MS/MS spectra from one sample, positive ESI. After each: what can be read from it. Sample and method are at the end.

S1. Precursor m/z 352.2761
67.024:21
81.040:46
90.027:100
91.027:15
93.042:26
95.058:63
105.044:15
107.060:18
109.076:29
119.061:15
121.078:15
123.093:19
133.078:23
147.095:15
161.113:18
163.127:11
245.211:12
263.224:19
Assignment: Small ions: 109.076 C6H9N2+, 107.060 C6H7N2+. Observed at 5.6 min.

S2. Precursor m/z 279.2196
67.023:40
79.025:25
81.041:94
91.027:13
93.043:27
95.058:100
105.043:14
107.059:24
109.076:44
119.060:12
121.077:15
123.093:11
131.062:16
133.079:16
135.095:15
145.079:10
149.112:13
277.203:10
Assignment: Small ions: 119.060 C7H7N2+. Observed at 5.6 min.

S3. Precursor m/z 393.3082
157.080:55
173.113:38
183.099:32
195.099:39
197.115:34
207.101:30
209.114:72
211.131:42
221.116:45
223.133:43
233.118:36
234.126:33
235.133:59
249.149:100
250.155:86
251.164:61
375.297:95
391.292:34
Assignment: Neutral losses: H2O to 375.297. Observed at 5.5 min.

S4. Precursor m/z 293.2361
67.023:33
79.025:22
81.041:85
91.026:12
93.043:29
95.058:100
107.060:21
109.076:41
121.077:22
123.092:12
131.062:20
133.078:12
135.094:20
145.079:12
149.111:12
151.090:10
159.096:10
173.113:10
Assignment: Small ions: 123.092 C7H11N2+. Observed at 5.7 min.

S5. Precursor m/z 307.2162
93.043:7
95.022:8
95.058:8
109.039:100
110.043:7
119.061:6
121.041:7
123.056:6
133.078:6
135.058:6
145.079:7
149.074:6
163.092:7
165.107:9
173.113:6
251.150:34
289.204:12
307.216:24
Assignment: Neutral losses: H2O to 289.204. Observed at 5.6 min.

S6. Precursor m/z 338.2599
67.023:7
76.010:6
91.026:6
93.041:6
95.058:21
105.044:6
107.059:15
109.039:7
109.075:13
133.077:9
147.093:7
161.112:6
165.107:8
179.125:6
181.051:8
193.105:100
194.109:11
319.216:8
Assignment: Small ions: 109.075 C6H9N2+, 109.039 C5H5N2O+, 105.044 C6H5N2+. Observed at 5.5 min.

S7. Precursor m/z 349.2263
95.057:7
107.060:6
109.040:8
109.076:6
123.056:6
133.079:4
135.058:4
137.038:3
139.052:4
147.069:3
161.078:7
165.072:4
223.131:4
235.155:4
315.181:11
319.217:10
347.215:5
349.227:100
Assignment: Small ions: 109.076 C6H9N2+, 109.040 C5H5N2O+, 107.060 C6H7N2+. Observed at 5.4 min.

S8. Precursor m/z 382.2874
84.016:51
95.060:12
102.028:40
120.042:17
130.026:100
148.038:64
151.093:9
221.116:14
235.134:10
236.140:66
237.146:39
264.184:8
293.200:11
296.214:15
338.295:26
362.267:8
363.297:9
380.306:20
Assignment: Neutral losses: CO2 to 338.295. Small ions: 95.060 C5H7N2+. Observed at 5.4 min.

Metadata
Organism: Polyporus leptocephalus
Mass spectrometer: impact HD
Setting: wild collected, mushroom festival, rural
Extract: methanol
Material: mushroom fruiting body tissue
Title: Mount Pisgah Mushrooms 2019 Samples
